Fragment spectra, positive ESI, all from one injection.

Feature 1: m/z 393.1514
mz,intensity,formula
68.0495,1,
86.0964,4,
116.0706,3,
130.0497,1,
136.0756,3,
140.0341,1,
149.0233,6,C8H5O3+
150.0267,3,
162.0912,4,
172.0602,2,
204.0878,7,C9H10N5O+
216.0878,100,C10H10N5O+
217.0912,7,
218.1029,1,
230.1035,9,C11H12N5O+
240.0878,34,C12H10N5O+
241.0926,3,
246.0982,7,C11H12N5O2+
258.0982,4,C12H12N5O2+
268.0827,7,C13H10N5O2+
272.1140,6,C13H14N5O2+
283.0931,1,
300.1087,92,C14H14N5O3+
301.1116,9,
311.0888,1,
315.1199,2,
328.1903,4,
329.1946,1,
333.1303,3,
343.1142,3,
346.2026,1,
361.1249,6,C15H17N6O5+
374.1956,11,
375.1409,7,C16H19N6O5+
375.1985,4,
393.1517,34,C16H21N6O6+ (precursor)
What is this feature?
[M+H]+ of C16H20N6O6; best candidate, uncertain: COC(=O)NC(C(=O)OC)C(O)Cc1c(C)nc2n(C)c3nc[nH]c3c(=O)n12. Class: Carboxylic acids and derivatives. tR 158 s.
Ranked candidates for C16H20N6O6 [M+H]+: COC(=O)NC(C(=O)OC)C(O)Cc1c(C)nc2n(C)c3nc[nH]c3c(=O)n12, p=0.66; COC(=O)NC(CC(O)c1c(C)nc2n(C)c3nc[nH]c3c(=O)n12)C(=O)OC (in silico), p=0.03; other, p=0.31

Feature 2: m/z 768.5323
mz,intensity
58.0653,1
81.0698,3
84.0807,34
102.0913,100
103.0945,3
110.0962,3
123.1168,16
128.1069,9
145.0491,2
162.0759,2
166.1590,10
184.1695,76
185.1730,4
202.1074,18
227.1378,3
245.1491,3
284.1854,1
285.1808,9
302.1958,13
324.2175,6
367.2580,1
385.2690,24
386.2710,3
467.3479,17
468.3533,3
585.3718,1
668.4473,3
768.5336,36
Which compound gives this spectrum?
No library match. Formula: undetermined. Small ions: 166.1590 C11H20N+, 128.1069 C7H14NO+, 123.1168 C9H15+, 102.0913 C5H12NO+, 84.0807 C5H10N+. tR 160 s.

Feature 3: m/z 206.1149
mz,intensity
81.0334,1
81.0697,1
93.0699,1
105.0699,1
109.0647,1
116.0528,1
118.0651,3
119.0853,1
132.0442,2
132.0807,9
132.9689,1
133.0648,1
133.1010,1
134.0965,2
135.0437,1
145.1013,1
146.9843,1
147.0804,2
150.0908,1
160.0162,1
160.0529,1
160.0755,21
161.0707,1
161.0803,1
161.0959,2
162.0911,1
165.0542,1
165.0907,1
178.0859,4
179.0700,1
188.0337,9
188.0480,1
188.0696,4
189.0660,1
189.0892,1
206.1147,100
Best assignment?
Ion formula C10H17NNaO2+; adduct and structure open. This ion alone may not settle the call. tR 160 s.

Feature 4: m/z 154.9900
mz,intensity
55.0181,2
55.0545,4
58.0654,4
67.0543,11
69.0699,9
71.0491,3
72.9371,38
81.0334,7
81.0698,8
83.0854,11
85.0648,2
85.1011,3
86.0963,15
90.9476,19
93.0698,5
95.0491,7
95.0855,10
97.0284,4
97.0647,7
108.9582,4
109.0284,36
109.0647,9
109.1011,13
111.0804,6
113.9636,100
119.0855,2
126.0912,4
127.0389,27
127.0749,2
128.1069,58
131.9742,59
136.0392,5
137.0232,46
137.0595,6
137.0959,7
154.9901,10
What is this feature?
Reads as iron adduct ion (FeC4H7N2O+). tR 160 s.

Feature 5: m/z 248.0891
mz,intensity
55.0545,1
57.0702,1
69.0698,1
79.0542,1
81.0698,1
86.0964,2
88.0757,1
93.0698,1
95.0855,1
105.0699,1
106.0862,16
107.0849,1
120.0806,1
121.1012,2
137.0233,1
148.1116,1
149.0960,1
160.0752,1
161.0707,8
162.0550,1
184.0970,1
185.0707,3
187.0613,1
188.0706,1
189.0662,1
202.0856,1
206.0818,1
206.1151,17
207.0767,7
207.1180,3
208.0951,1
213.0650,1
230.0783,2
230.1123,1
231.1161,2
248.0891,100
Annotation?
Ion formula C11H15NNaO4+; adduct and structure open. A better scan would help confirm this. tR 161 s.

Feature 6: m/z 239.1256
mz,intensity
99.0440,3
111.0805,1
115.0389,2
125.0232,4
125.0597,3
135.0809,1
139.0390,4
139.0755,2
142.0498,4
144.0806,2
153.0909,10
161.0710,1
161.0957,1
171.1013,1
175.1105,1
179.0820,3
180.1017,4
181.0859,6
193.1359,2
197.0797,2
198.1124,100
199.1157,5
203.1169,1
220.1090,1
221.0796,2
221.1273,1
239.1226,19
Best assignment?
Ion formula C11H20NaO4+; adduct and structure open. This ion alone may not settle the call. Some main peaks are unassigned, so the spectrum may be mixed. tR 161 s.

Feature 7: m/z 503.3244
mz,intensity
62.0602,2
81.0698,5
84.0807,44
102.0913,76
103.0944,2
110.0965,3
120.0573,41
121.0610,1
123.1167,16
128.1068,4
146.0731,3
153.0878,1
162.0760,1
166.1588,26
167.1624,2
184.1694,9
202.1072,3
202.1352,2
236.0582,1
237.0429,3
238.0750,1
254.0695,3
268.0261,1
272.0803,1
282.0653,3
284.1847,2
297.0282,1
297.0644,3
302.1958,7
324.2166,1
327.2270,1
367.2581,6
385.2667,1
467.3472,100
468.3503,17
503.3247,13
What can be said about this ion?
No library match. Formula: undetermined. Precursor loses HCl to 467.3472. Small ions: 166.1588 C11H20N+, 123.1167 C9H15+, 102.0913 C5H12NO+, 84.0807 C5H10N+. tR 161 s.

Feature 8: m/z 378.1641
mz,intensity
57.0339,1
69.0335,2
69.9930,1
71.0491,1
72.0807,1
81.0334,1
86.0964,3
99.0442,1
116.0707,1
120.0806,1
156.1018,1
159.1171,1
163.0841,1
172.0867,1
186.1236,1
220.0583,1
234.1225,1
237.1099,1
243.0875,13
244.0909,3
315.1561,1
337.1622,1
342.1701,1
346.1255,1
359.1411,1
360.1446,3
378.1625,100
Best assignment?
Tentative composition C16H25N3NaO6+. This ion alone may not settle the call. tR 163 s.

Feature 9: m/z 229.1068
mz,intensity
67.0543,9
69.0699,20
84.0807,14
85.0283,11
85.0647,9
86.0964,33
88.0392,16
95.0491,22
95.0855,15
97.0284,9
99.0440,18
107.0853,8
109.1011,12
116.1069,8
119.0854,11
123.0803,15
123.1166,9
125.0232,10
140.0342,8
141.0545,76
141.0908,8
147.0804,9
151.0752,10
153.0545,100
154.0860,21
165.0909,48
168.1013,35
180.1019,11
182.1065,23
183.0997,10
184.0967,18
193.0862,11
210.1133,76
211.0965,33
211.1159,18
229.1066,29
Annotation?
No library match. Formula: undetermined. Precursor loses H2O to 211.0965, 2 H2O to 193.0862, CH2O2 + H2O to 165.0909. Small ions: 154.0860 C8H12NO2+, 153.0545 C8H9O3+, 141.0908 C8H13O2+, 141.0545 C7H9O3+, 125.0232 C6H5O3+, 123.1166 C9H15+, 123.0803 C8H11O+, 119.0854 C9H11+, 109.1011 C8H13+, 107.0853 C8H11+, 99.0440 C5H7O2+, 97.0284 C5H5O2+, 95.0855 C7H11+, 95.0491 C6H7O+, 86.0964 C5H12N+, 85.0647 C5H9O+, 85.0283 C4H5O2+, 84.0807 C5H10N+, 69.0699 C5H9+, 67.0543 C5H7+. tR 164 s.

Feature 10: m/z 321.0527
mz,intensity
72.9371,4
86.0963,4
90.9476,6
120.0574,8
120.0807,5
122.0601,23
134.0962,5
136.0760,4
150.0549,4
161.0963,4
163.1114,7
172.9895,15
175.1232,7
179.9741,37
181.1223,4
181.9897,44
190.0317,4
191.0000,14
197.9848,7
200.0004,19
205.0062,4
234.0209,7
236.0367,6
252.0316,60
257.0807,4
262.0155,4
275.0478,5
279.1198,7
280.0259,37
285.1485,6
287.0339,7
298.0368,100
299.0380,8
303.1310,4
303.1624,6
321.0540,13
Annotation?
Reads as iron adduct ion (FeC13H17N2O4+). tR 165 s.

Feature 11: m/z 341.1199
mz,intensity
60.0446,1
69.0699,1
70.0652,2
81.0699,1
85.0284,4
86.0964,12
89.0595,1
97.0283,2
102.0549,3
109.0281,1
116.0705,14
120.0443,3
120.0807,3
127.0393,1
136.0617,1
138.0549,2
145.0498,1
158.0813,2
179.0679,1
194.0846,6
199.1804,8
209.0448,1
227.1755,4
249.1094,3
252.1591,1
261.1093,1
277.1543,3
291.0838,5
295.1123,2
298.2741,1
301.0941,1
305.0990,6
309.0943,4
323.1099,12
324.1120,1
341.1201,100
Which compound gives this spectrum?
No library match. Ranked ion formulas (unconfirmed): C12H17N6O6+ (score 0.48, explains 75%). Precursor loses H2O to 323.1099, CH4O to 309.0943, 2 H2O to 305.0990. Small ions: 145.0498 C6H9O4+, 138.0549 C7H8NO2+, 136.0617 C5H6N5+, 127.0393 C6H7O3+, 120.0807 C8H10N+, 116.0705 C5H10NO2+, 109.0281 C6H5O2+, 102.0549 C4H8NO2+, 97.0283 C5H5O2+, 89.0595 C4H9O2+, 86.0964 C5H12N+, 85.0284 C4H5O2+, 81.0699 C6H9+, 70.0652 C4H8N+, 69.0699 C5H9+, 60.0446 C2H6NO+. tR 166 s.

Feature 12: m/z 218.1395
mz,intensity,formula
62.0602,2,
69.0699,10,C5H9+
79.0542,2,
81.0698,3,
86.0964,32,C5H12N+
87.0440,4,
93.0698,2,
99.0440,2,
107.0854,2,
121.1012,7,
131.0856,3,
132.1019,13,
144.0807,4,
145.0757,6,C9H9N2+
145.1010,4,
147.0552,6,
149.0960,3,
150.0774,100,C6H8N5+
151.0825,2,
158.0600,3,
159.0802,7,
159.0918,3,
159.1165,3,
160.0756,4,
162.0773,12,C7H8N5+
167.1064,3,
172.0754,12,
172.1331,21,
173.0959,15,
176.9716,2,
191.0699,4,
191.1057,2,
201.0656,3,
201.1022,6,
201.1275,2,
218.1399,65,C11H16N5+ (precursor)
What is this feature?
C11H16N5+; most likely C11H15N5 as [M+H]+. No structure assigned. tR 168 s.
Ranked candidates for C11H15N5 [M+H]+: 9-methyl-N-(3-methylbut-2-enyl)purin-6-amine, CC(C)=CCNc1ncnc2c1ncn2C, p=0.17; N-methyl-N-(3-methylbut-2-enyl)-7H-purin-6-amine, CC(C)=CCN(C)c1ncnc2nc[nH]c12, p=0.10; CC(C)=CCNc1ncnc2c1cnn2C, p=0.07; 7-methyl-N-(3-methylbut-2-enyl)purin-6-amine, CC(C)=CCNc1ncnc2ncn(C)c12, p=0.06; other, p=0.60

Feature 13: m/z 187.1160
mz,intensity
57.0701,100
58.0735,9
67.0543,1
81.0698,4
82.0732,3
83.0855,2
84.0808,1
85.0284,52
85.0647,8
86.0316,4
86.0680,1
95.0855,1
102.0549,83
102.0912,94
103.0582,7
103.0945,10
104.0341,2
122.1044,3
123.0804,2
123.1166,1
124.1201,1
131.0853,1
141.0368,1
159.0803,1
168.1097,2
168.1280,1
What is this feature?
C9H16NO3+; most likely C9H15NO3 as [M+H]+. No structure assigned. What was isolated is the M+1 isotope of that ion. tR 169 s.

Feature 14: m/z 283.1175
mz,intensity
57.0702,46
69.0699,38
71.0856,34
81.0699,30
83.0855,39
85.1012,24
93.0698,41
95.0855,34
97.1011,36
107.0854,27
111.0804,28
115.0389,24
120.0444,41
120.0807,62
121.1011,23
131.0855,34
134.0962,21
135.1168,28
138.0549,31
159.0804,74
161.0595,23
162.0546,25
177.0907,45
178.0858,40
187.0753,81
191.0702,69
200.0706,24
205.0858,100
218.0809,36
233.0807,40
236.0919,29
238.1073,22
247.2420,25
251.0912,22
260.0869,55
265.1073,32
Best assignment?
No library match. Ranked ion formulas (unconfirmed): C14H19O6+ (score 0.84, explains 75%). The first would be C14H18O6 as [M+H]+. If C14H19O6+: fragment formulas: 265.1073 C14H17O5+, 251.0912 C13H15O5+, 233.0807 C13H13O4+, 205.0858 C12H13O3+, 191.0702 C11H11O3+, 187.0753 C12H11O2+, 177.0907 C11H13O2+, 161.0595 C10H9O2+, 159.0804 C11H11O+, 135.1168 C10H15+, 131.0855 C10H11+, 115.0389 C5H7O3+, 111.0804 C7H11O+, 107.0854 C8H11+, 97.1011 C7H13+, 95.0855 C7H11+, 93.0698 C7H9+, 85.1012 C6H13+, 83.0855 C6H11+, 81.0699 C6H9+, 71.0856 C5H11+, 69.0699 C5H9+, 57.0702 C4H9+. Precursor loses H2O to 265.1073, CH4O to 251.0912, C6H8O6 to 107.0854. tR 169 s.

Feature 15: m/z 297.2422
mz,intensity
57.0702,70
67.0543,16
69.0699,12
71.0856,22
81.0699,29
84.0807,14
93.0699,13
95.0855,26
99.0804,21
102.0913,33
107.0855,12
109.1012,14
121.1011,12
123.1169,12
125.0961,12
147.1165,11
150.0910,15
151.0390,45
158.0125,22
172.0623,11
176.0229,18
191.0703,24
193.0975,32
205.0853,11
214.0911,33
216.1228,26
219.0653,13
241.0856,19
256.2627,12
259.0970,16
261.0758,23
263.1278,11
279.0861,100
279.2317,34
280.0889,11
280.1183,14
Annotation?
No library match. Formula: undetermined. Precursor loses H2O to 279.2317. Small ions: 125.0961 C8H13O+, 123.1169 C9H15+, 109.1012 C8H13+, 107.0855 C8H11+, 99.0804 C6H11O+, 95.0855 C7H11+, 93.0699 C7H9+, 84.0807 C5H10N+, 81.0699 C6H9+, 71.0856 C5H11+, 69.0699 C5H9+, 67.0543 C5H7+, 57.0702 C4H9+. tR 169 s.

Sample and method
Sample origin: Alternaria
Mass spectrometer: Q Exactive
Method: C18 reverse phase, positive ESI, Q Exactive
Material: fungal culture extract
Time: 3 weeks
Extract: ethyl acetate
Study: Chemical and Genetic Fungal Diversity
